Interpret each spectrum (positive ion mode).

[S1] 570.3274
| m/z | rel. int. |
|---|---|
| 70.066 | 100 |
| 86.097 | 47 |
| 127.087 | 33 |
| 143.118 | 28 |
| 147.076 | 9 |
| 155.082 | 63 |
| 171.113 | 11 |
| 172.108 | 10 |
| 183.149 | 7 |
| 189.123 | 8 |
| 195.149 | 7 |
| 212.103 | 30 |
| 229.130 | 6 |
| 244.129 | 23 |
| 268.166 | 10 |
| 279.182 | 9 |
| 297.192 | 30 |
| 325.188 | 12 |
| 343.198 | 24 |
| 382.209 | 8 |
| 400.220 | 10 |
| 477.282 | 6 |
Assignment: Tentative composition C25H44N7O8+. RT = 242 s.
Peaks:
- 477.282 = C23H37N6O5+ loss of C2H7NO3
- 400.220 = C17H30N5O6+
- 382.209 = C17H28N5O5+
- 343.198 = C15H27N4O5+
- 279.182 = C14H23N4O2+
- 268.166 = C13H22N3O3+
- 229.130 = C9H17N4O3+
- 212.103 = C9H14N3O3+
- 195.149 = C11H19N2O+
- 189.123 = C8H17N2O3+
- 183.149 = C10H19N2O+
- 172.108 = C7H14N3O2+
- 171.113 = C8H15N2O2+
- 155.082 = C7H11N2O2+
- 147.076 = C5H11N2O3+
- 143.118 = C7H15N2O+
- 127.087 = C6H11N2O+
- 86.097 = C5H12N+
- 70.066 = C4H8N+

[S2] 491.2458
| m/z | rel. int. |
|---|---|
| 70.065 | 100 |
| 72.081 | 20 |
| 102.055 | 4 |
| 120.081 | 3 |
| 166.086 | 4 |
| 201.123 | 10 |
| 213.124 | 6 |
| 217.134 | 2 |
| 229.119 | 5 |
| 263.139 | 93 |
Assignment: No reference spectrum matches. Tentative formulas, best first: C18H39N2O13+ (score 0.09, explains 100%). Small ions: 72.081 C4H10N+, 70.065 C4H8N+. Possible markers: 70.065 (proline immonium). RT = 244 s

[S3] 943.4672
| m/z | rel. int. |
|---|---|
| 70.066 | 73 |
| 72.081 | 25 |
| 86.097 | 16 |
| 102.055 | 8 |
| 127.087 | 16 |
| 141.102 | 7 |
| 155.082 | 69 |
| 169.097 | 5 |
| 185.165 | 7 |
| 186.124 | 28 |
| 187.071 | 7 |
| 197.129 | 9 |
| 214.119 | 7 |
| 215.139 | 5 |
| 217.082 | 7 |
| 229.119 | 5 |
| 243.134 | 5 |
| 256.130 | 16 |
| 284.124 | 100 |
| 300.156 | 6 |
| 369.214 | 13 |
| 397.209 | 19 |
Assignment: Tentative composition C40H67N10O16+. RT = 247 s.
Peaks:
- 217.082 = C8H13N2O5+
- 215.139 = C10H19N2O3+
- 214.119 = C9H16N3O3+
- 197.129 = C10H17N2O2+
- 187.071 = C7H11N2O4+
- 186.124 = C8H16N3O2+
- 185.165 = C10H21N2O+
- 169.097 = C8H13N2O2+
- 155.082 = C7H11N2O2+
- 141.102 = C7H13N2O+
- 127.087 = C6H11N2O+
- 102.055 = C4H8NO2+
- 86.097 = C5H12N+
- 72.081 = C4H10N+
- 70.066 = C4H8N+

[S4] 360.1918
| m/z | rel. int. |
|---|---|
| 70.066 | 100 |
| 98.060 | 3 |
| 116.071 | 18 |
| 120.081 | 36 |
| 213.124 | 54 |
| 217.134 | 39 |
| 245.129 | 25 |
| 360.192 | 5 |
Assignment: Likely Phe-Pro-Pro, NC(Cc1ccccc1)C(=O)N1CCCC1C(=O)N1CCCC1C(=O)O or a close isomer (C19H25N3O4, [M+H]+). Class: Polypeptides. RT = 248 s.
Peaks:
- 360.192 = precursor
- 245.129 = C14H17N2O2+
- 217.134 = C13H17N2O+
- 213.124 = C10H17N2O3+
- 120.081 = C8H10N+
- 116.071 = C5H10NO2+
- 70.066 = C4H8N+
Ranked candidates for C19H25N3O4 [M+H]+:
- 0.74 Phe-Pro-Pro, NC(Cc1ccccc1)C(=O)N1CCCC1C(=O)N1CCCC1C(=O)O
- 0.26 none of these

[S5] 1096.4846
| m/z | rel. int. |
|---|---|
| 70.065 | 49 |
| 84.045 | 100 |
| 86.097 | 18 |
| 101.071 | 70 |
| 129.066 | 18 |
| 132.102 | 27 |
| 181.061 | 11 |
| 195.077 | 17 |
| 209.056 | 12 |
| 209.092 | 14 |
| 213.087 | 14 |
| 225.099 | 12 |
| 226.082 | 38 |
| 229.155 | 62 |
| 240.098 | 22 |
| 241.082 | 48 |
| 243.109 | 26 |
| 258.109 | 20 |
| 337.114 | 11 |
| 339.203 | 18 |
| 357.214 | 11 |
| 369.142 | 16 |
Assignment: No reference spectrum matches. Formula: undetermined. Small ions: 129.066 C5H9N2O2+, 101.071 C4H9N2O+, 86.097 C5H12N+, 84.045 C4H6NO+, 70.065 C4H8N+. Possible markers: 86.097 (leucine or isoleucine immonium), 84.045 (glutamate or glutamine fragment), 70.065 (proline immonium). RT = 249 s

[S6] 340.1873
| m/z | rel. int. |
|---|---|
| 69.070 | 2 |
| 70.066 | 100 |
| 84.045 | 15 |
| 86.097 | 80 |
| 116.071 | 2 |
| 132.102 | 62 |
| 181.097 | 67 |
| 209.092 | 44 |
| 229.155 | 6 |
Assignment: [M+H]+ of C16H25N3O5; a weak lead is CCC(C)C(NC(=O)C1CCC(=O)N1)C(=O)N1CCCC1C(=O)O or something close to it. RT = 250 s.
Peaks:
- 229.155 = C11H21N2O3+
- 209.092 = C10H13N2O3+
- 181.097 = C9H13N2O2+
- 132.102 = C6H14NO2+
- 86.097 = C5H12N+
- 84.045 = C4H6NO+
- 70.066 = C4H8N+
Ranked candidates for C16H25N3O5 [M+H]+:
- 0.06 CCC(C)C(NC(=O)C1CCC(=O)N1)C(=O)N1CCCC1C(=O)O
- 0.03 CC(C)CC(NC(=O)C1CCCN1C(=O)C1CCC(=O)N1)C(=O)O (in silico)
- 0.03 CCC(C)C(NC(=O)C1CCCN1C(=O)C1CCC(=O)N1)C(=O)O (in silico)
- 0.88 none of these

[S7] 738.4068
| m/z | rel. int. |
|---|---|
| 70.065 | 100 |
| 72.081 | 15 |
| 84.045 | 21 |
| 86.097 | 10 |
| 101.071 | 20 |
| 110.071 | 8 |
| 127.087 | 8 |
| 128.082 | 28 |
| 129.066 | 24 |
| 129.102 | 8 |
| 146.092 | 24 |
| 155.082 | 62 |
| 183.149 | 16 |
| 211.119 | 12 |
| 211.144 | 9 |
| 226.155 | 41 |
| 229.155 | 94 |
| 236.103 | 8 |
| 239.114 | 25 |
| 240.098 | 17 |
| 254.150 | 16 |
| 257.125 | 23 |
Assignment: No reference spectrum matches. Formula: undetermined. Small ions: 146.092 C5H12N3O2+, 129.066 C5H9N2O2+, 128.082 C5H10N3O+, 101.071 C4H9N2O+, 86.097 C5H12N+, 84.045 C4H6NO+, 72.081 C4H10N+, 70.065 C4H8N+. Possible markers: 84.045 (glutamate or glutamine fragment), 70.065 (proline immonium). RT = 253 s

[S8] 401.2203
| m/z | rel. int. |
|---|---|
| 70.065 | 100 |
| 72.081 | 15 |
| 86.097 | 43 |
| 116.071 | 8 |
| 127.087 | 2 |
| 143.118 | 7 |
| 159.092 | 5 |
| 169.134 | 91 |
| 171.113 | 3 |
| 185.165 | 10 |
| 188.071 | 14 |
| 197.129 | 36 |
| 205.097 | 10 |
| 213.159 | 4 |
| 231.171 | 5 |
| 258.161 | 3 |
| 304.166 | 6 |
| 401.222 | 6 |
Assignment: [M+H]+ of C21H28N4O4; a weak lead is CC(C)C(NC(=O)C1CCCN1)C(=O)NC(Cc1c[nH]c2ccccc12)C(=O)O or something close to it. RT = 254 s.
Peaks:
- 401.222 = precursor
- 304.166 = C16H22N3O3+ loss of C5H7NO
- 231.171 = C11H23N2O3+
- 205.097 = C11H13N2O2+
- 197.129 = C10H17N2O2+
- 188.071 = C11H10NO2+
- 185.165 = C10H21N2O+
- 169.134 = C9H17N2O+
- 159.092 = C10H11N2+
- 143.118 = C7H15N2O+
- 116.071 = C5H10NO2+
- 86.097 = C5H12N+
- 72.081 = C4H10N+
- 70.065 = C4H8N+
Ranked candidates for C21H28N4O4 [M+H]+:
- 0.63 CC(C)C(NC(=O)C1CCCN1)C(=O)NC(Cc1c[nH]c2ccccc12)C(=O)O
- 0.37 none of these

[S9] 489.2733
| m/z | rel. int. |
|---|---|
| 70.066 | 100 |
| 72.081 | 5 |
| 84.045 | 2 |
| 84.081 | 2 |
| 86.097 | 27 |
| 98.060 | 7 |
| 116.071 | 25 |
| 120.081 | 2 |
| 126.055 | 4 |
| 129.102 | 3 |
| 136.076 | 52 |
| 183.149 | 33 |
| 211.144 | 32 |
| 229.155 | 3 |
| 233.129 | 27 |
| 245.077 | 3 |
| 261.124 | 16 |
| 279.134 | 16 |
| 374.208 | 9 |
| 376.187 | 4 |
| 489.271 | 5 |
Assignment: [M+H]+ of C25H36N4O6; a weak lead is CC(C)CC(N)C(=O)N1CCCC1C(=O)NC(Cc1ccc(O)cc1)C(=O)N1CCCC1C(=O)O or something close to it. Class: Polypeptides. RT = 256 s.
Peaks:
- 489.271 = precursor
- 376.187 = C19H26N3O5+
- 374.208 = C20H28N3O4+
- 279.134 = C14H19N2O4+
- 261.124 = C14H17N2O3+
- 233.129 = C13H17N2O2+
- 211.144 = C11H19N2O2+
- 183.149 = C10H19N2O+
- 136.076 = C8H10NO+
- 116.071 = C5H10NO2+
- 98.060 = C5H8NO+
- 86.097 = C5H12N+
- 72.081 = C4H10N+
- 70.066 = C4H8N+
Ranked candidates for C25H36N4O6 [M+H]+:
- 0.67 CC(C)CC(N)C(=O)N1CCCC1C(=O)NC(Cc1ccc(O)cc1)C(=O)N1CCCC1C(=O)O
- 0.04 CCC(C)C(N)C(=O)N1CCCC1C(=O)NC(Cc1ccc(O)cc1)C(=O)N1CCCC1C(=O)O (in silico)
- 0.29 none of these

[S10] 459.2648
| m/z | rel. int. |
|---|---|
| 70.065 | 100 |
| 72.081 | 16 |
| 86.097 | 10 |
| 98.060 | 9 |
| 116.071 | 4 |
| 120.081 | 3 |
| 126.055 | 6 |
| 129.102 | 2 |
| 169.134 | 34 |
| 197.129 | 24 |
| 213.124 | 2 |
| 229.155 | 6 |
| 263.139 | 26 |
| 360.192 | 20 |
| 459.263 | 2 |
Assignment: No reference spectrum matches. Tentative formulas, best first: C29H35N2O3+ (score 0.41, explains 91%). Small ions: 86.097 C5H12N+, 72.081 C4H10N+, 70.065 C4H8N+. Possible markers: 70.065 (proline immonium). RT = 257 s

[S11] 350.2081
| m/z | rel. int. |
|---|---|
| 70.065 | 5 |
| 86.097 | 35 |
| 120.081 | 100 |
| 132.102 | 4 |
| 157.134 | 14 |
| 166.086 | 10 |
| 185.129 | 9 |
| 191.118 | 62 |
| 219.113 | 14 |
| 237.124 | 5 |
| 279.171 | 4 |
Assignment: [M+H]+ of C18H27N3O4; a weak lead is Ala-Phe-Ile, CCC(C)C(NC(=O)C(Cc1ccccc1)NC(=O)C(C)N)C(=O)O or something close to it. RT = 258 s.
Peaks:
- 279.171 = C15H23N2O3+ loss of C3H5NO
- 237.124 = C12H17N2O3+
- 219.113 = C12H15N2O2+
- 191.118 = C11H15N2O+
- 185.129 = C9H17N2O2+
- 166.086 = C9H12NO2+
- 157.134 = C8H17N2O+
- 132.102 = C6H14NO2+
- 120.081 = C8H10N+
- 86.097 = C5H12N+
- 70.065 = C4H8N+
Ranked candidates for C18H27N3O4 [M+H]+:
- 0.16 Ala-Phe-Leu, CC(C)CC(NC(=O)C(Cc1ccccc1)NC(=O)C(C)N)C(=O)O
- 0.12 Ala-Phe-Ile, CCC(C)C(NC(=O)C(Cc1ccccc1)NC(=O)C(C)N)C(=O)O
- 0.72 none of these

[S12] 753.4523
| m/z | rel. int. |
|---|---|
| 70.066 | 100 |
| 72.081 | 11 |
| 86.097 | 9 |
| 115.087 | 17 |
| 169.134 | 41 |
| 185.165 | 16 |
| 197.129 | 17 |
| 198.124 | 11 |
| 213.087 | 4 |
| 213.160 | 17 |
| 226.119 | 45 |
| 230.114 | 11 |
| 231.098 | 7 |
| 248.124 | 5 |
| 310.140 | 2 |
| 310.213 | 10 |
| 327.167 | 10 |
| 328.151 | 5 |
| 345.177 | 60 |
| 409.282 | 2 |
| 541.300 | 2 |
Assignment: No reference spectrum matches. Formula: undetermined. Small ions: 115.087 C5H11N2O+, 86.097 C5H12N+, 72.081 C4H10N+, 70.066 C4H8N+. Possible markers: 70.066 (proline immonium). RT = 258 s

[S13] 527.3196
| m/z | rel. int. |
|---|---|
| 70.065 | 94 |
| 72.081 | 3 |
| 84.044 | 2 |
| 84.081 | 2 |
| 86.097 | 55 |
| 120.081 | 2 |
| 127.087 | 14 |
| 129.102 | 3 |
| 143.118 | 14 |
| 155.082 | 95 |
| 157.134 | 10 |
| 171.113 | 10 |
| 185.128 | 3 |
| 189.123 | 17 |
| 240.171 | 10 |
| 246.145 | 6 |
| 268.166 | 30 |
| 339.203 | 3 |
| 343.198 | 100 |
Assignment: Ion C24H43N6O7+, likely [M+H]+ of C24H42N6O7; structure open. Class: Polypeptides. RT = 259 s.
Peaks:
- 343.198 = C15H27N4O5+
- 268.166 = C13H22N3O3+
- 246.145 = C10H20N3O4+
- 240.171 = C12H22N3O2+
- 189.123 = C8H17N2O3+
- 171.113 = C8H15N2O2+
- 157.134 = C8H17N2O+
- 155.082 = C7H11N2O2+
- 143.118 = C7H15N2O+
- 127.087 = C6H11N2O+
- 86.097 = C5H12N+
- 70.065 = C4H8N+

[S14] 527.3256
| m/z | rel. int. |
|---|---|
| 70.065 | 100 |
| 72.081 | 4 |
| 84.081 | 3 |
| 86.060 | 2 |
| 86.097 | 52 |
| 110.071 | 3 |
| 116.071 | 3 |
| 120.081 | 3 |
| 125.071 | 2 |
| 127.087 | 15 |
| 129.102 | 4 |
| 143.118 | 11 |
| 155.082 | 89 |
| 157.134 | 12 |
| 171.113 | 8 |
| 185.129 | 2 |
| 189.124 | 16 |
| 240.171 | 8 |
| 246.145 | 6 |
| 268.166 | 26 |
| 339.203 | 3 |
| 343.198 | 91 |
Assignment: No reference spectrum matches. Formula: undetermined. Small ions: 143.118 C7H15N2O+, 86.097 C5H12N+, 70.065 C4H8N+. Possible markers: 86.097 (leucine or isoleucine immonium), 70.065 (proline immonium). RT = 259 s

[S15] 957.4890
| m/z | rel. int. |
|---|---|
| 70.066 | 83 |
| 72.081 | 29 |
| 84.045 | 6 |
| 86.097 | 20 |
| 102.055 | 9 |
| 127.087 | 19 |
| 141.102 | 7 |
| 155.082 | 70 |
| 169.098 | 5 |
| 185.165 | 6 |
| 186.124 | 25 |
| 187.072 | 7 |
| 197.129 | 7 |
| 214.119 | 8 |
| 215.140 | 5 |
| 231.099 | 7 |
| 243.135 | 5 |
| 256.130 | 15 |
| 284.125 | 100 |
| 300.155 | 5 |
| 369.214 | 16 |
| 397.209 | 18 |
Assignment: Tentative composition C41H69N10O16+. RT = 260 s.
Peaks:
- 215.140 = C10H19N2O3+
- 214.119 = C9H16N3O3+
- 197.129 = C10H17N2O2+
- 187.072 = C7H11N2O4+
- 186.124 = C8H16N3O2+
- 185.165 = C10H21N2O+
- 169.098 = C8H13N2O2+
- 155.082 = C7H11N2O2+
- 141.102 = C7H13N2O+
- 127.087 = C6H11N2O+
- 102.055 = C4H8NO2+
- 86.097 = C5H12N+
- 84.045 = C4H6NO+
- 72.081 = C4H10N+
- 70.066 = C4H8N+

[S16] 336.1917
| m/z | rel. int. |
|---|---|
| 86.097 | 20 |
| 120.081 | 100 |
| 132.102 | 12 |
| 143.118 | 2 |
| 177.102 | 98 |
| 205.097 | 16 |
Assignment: Ion C17H26N3O4+, likely [M+H]+ of C17H25N3O4; structure open. RT = 260 s.
Peaks:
- 205.097 = C11H13N2O2+
- 177.102 = C10H13N2O+
- 132.102 = C6H14NO2+
- 120.081 = C8H10N+
- 86.097 = C5H12N+
Ranked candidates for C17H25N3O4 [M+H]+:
- 0.20 Gly-Phe-Leu, CC(C)CC(NC(=O)C(Cc1ccccc1)NC(=O)CN)C(=O)O
- 0.06 Gly-Phe-Ile, CCC(C)C(NC(=O)C(Cc1ccccc1)NC(=O)CN)C(=O)O
- 0.03 Phe-Gly-Leu, CC(C)CC(NC(=O)CNC(=O)C(N)Cc1ccccc1)C(=O)O
- 0.71 none of these

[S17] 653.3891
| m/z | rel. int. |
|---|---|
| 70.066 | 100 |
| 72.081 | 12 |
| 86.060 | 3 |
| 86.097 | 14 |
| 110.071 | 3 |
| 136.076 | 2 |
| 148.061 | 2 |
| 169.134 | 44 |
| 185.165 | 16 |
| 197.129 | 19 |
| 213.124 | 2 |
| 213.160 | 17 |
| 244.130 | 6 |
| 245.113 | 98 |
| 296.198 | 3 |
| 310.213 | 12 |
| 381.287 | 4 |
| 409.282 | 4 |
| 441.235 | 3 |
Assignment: [M+H]+ of C31H52N6O9; a weak lead is CC(C)CC(NC(=O)C(N)C(C)C)C(=O)N1CCCC1C(=O)NC(C(=O)N1CCCC1C(=O)NC(CCC(=O)O)C(=O)O)C(C)C or something close to it. RT = 261 s.
Peaks:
- 310.213 = C16H28N3O3+
- 245.113 = C10H17N2O5+
- 244.130 = C10H18N3O4+
- 213.160 = C11H21N2O2+
- 197.129 = C10H17N2O2+
- 185.165 = C10H21N2O+
- 169.134 = C9H17N2O+
- 86.097 = C5H12N+
- 72.081 = C4H10N+
- 70.066 = C4H8N+
Ranked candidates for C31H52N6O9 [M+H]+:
- 0.54 CC(C)CC(NC(=O)C(N)C(C)C)C(=O)N1CCCC1C(=O)NC(C(=O)N1CCCC1C(=O)NC(CCC(=O)O)C(=O)O)C(C)C
- 0.03 CC(C)CC(N)C(=O)NC(C(=O)N1CCCC1C(=O)NC(C(=O)N1CCCC1C(=O)NC(CCC(=O)O)C(=O)O)C(C)C)C(C)C (in silico)
- 0.43 none of these

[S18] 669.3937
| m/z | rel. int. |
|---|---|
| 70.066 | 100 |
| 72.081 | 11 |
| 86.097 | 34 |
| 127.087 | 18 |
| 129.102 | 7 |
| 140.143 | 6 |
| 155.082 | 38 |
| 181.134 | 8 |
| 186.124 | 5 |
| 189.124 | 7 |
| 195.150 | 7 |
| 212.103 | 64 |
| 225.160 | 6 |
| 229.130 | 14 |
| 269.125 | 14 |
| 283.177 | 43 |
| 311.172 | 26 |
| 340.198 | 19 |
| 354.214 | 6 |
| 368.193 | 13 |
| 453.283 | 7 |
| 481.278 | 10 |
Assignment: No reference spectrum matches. Formula: undetermined. Small ions: 155.082 C7H11N2O2+, 140.143 C9H18N+, 129.102 C6H13N2O+, 86.097 C5H12N+, 72.081 C4H10N+, 70.066 C4H8N+. Possible markers: 86.097 (leucine or isoleucine immonium), 70.066 (proline immonium). RT = 262 s

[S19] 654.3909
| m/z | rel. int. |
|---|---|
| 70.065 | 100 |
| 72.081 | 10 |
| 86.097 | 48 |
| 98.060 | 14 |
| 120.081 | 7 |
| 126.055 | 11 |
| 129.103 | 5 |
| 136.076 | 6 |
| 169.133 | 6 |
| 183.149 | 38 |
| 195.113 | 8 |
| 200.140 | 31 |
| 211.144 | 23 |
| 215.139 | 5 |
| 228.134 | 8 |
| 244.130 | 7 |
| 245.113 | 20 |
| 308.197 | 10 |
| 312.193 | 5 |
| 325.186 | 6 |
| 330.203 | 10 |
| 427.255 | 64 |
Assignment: Ion C31H53N6O9+, likely [M+H]+ of C31H52N6O9; structure open. The selected precursor is its M+1 isotope peak. RT = 263 s

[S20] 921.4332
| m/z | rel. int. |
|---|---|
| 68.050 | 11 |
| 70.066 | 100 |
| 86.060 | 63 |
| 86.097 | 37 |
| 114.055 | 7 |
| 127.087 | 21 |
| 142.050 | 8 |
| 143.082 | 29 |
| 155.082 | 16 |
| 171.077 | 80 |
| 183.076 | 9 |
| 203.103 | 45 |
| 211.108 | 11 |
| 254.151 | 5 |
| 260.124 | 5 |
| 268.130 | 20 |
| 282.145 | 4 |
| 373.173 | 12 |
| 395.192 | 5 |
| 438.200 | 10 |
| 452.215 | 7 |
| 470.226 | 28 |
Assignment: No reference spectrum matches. Formula: undetermined. Small ions: 171.077 C7H11N2O3+, 143.082 C6H11N2O2+, 142.050 C6H8NO3+, 127.087 C6H11N2O+, 114.055 C5H8NO2+, 86.097 C5H12N+, 86.060 C4H8NO+, 70.066 C4H8N+, 68.050 C4H6N+. Possible markers: 86.097 (leucine or isoleucine immonium), 70.066 (proline immonium). RT = 263 s

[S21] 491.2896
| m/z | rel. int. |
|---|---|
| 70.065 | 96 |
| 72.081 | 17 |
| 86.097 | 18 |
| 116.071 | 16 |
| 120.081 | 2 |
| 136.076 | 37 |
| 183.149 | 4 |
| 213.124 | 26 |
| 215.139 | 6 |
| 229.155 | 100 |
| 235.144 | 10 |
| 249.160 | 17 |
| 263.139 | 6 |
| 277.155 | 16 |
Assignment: Ion C25H39N4O6+, likely [M+H]+ of C25H38N4O6; structure open. A better scan would help confirm this. RT = 263 s.
Peaks:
- 277.155 = C15H21N2O3+
- 263.139 = C14H19N2O3+
- 249.160 = C14H21N2O2+
- 235.144 = C13H19N2O2+
- 229.155 = C11H21N2O3+
- 215.139 = C10H19N2O3+
- 213.124 = C10H17N2O3+
- 136.076 = C8H10NO+
- 116.071 = C5H10NO2+
- 86.097 = C5H12N+
- 72.081 = C4H10N+
- 70.065 = C4H8N+
Ranked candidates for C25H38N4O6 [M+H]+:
- 0.30 tyrosyl-l-valyl-l-prolyl-l-leucine, CC(C)CC(NC(=O)C1CCCN1C(=O)C(NC(=O)C(N)Cc1ccc(O)cc1)C(C)C)C(=O)O
- 0.04 CCC(C)C(NC(=O)C1CCCN1C(=O)C(NC(=O)C(N)Cc1ccc(O)cc1)C(C)C)C(=O)O (in silico)
- 0.66 none of these

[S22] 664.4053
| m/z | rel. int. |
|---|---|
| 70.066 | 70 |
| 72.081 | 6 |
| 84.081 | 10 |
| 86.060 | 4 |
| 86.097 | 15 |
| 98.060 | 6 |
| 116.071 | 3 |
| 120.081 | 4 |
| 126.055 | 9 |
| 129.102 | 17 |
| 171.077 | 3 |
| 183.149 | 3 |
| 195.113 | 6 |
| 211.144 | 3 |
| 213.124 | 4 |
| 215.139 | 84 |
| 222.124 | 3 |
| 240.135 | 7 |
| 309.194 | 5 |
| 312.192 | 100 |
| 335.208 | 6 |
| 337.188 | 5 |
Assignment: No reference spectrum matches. Formula: undetermined. Small ions: 129.102 C6H13N2O+, 86.097 C5H12N+, 84.081 C5H10N+, 72.081 C4H10N+, 70.066 C4H8N+. Possible markers: 70.066 (proline immonium). RT = 264 s

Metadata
Organism: Bacteroides thetaiotaomicron
Mass spectrometer: Q Exactive
Study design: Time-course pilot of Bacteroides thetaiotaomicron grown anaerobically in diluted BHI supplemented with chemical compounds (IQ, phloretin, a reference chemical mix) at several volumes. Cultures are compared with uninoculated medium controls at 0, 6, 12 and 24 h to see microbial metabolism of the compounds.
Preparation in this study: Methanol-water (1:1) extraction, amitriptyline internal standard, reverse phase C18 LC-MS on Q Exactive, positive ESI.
Time: 6 h
Extract: methanol-water (1:1)
Method: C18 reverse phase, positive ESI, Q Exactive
Material: culture supernatant
Medium: diluted BHI
Setting: anaerobic
Treatment: phloretin
Strain: VPI-5482
Dose: 100 uL
Project: Bacteroides thetaiotaomicron
Accession: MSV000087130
